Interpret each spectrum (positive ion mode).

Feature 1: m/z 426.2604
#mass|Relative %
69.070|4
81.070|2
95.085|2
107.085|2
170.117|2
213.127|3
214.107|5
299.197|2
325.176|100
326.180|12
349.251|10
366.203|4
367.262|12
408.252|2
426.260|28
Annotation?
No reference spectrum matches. Ranked ion formulas (unconfirmed): C19H41NO7P+ (71% of fragment height). Top candidate: [M+H]+ of C19H40NO7P. Under C19H41NO7P+: fragment formulas: 325.176 C14H30O6P+, 214.107 C10H16NO4+. Observed at 7.2 min.

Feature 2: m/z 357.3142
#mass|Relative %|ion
81.070|65|C6H9+
93.070|23|C7H9+
95.085|80|C7H11+
107.085|36|C8H11+
109.101|54|C8H13+
119.085|24|C9H11+
121.101|34|C9H13+
123.116|34|C9H15+
133.101|20|C10H13+
135.117|40|C10H15+
147.116|30|C11H15+
149.132|44|C11H17+
161.132|26|C12H17+
163.148|31|C12H19+
170.117|21|
175.148|19|C13H19+
189.163|25|C14H21+
203.179|21|C15H23+
214.107|100|
215.110|34|
340.226|34|
357.314|76|C25H41O+ precursor
Which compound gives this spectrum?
C25H41O+; most likely C25H40O as [M+H]+. No structure assigned. (p = 0.73). Observed at 7.2 min.

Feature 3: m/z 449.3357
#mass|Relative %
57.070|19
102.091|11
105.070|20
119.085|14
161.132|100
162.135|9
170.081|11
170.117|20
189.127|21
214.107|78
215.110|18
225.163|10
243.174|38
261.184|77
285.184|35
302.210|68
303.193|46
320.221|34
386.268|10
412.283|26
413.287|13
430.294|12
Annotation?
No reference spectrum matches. Ranked ion formulas (unconfirmed): C26H45N2O4+ (73% of fragment height). Small ions: 170.117 C9H16NO2+, 170.081 C8H12NO3+, 161.132 C12H17+, 119.085 C9H11+, 105.070 C8H9+, 102.091 C5H12NO+, 57.070 C4H9+. Observed at 7.2 min.

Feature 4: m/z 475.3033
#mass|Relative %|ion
57.070|19|C4H9+
69.070|100|C5H9+
81.070|19|C6H9+
83.085|31|C6H11+
125.132|13|C9H17+
127.075|16|C7H11O2+
161.096|14|C11H13O+
177.091|12|C11H13O2+
179.106|33|C11H15O2+
189.091|16|C12H13O2+
196.133|15|
207.101|10|C12H15O3+
214.107|16|
215.142|12|C15H19O+
243.137|17|C16H19O2+
303.231|10|C20H31O2+
313.215|13|C21H29O2+
331.226|10|C21H31O3+
411.271|9|
412.283|12|
430.293|11|
457.293|27|C28H41O5+ (loss of H2O)
Which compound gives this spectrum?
C28H43O6+; most likely C28H42O6 as [M+H]+. No structure assigned. (p = 0.76). Observed at 7.2 min.

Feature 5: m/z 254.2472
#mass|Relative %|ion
55.054|15|C4H7+
57.070|29|C4H9+
69.070|43|C5H9+
71.085|18|C5H11+
81.070|23|C6H9+
83.085|58|C6H11+
95.085|24|C7H11+
97.065|14|C6H9O+
97.101|45|C7H13+
100.075|17|C5H10NO+
107.085|13|C8H11+
109.101|17|C8H13+
111.080|15|C7H11O+
111.117|15|C8H15+
114.091|20|C6H12NO+
121.101|19|C9H13+
123.116|13|C9H15+
135.116|26|C10H15+
149.132|19|
219.210|39|C16H27+ (loss of H2O + NH3)
237.221|29|C16H29O+ (loss of NH3)
254.247|100|C16H32NO+ precursor
What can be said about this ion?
C16H32NO+; most likely C16H31NO as [M+H]+. No structure assigned. (p = 0.75). Observed at 7.2 min.

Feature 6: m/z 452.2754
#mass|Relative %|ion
57.070|1|C4H9+
67.054|1|C5H7+
69.070|1|C5H9+
89.059|1|
93.070|1|C7H9+
95.085|1|C7H11+
105.069|1|C8H9+
109.101|1|C8H13+
119.085|1|C9H11+
161.132|2|C12H17+
162.136|1|
189.076|3|C9H12NNaO2+•
236.089|4|C10H15NNaO4+
245.138|1|C13H20NNaO2+•
257.188|1|C16H26NaO+
262.188|1|
263.192|1|
304.221|1|
379.206|1|
433.251|1|
434.266|3|C26H37NNaO3+ (loss of H2O)
452.275|100|C26H39NNaO4+ precursor
Best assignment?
C26H39NNaO4+; most likely C26H39NO4 as [M+Na]+. No structure assigned. This scan alone may not settle the call. (p = 0.87). Observed at 7.2 min.

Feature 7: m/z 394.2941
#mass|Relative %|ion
69.070|34|C5H9+
105.070|22|C8H9+
119.085|25|C9H11+
161.132|76|C12H17+
169.101|29|C13H13+
170.117|31|C9H16NO2+
182.117|55|C10H16NO2+
189.127|25|C13H17O+
196.133|21|C11H18NO2+
213.163|23|C16H21+
215.179|23|C16H23+
225.163|63|
239.179|44|
243.174|94|
257.189|22|
261.184|79|C17H25O2+
285.184|29|
303.195|28|
306.114|52|
312.289|22|C19H38NO2+ (loss of C4H2O2)
331.226|100|C21H31O3+ (loss of C2H9NO)
352.120|41|
Which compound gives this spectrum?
The ion is C23H40NO4+. This scan alone may not settle the call. (p = 0.95). Observed at 7.2 min.

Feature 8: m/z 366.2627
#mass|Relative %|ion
81.070|30|C6H9+
95.085|41|C7H11+
105.070|39|C8H9+
107.085|39|C8H11+
109.101|80|C8H13+
119.085|39|C9H11+
145.101|31|C11H13+
147.116|32|C11H15+
161.132|96|C12H17+
169.101|39|C13H13+
189.127|31|C13H17O+
213.127|31|
215.179|37|C16H23+
225.163|34|
239.179|46|C18H23+
243.174|100|
257.189|29|C18H25O+
261.184|58|C17H25O2+
285.184|33|C19H25O2+ (loss of C2H11NO2)
325.176|91|
331.225|66|C21H31O3+ (loss of H2O + NH3)
349.252|89|
Which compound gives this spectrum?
The ion is C21H36NO4+. Another ion of the same compound would help confirm this. (p = 0.91). Observed at 7.2 min.

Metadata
Source: Alternaria
Acquired on: Q Exactive
Preparation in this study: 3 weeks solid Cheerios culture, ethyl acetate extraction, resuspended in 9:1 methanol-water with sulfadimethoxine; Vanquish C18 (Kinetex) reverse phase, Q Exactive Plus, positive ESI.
Extract: ethyl acetate
Material: fungal culture extract
Time: 3 weeks
Method: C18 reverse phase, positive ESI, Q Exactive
Project: Chemical and Genetic Fungal Diversity
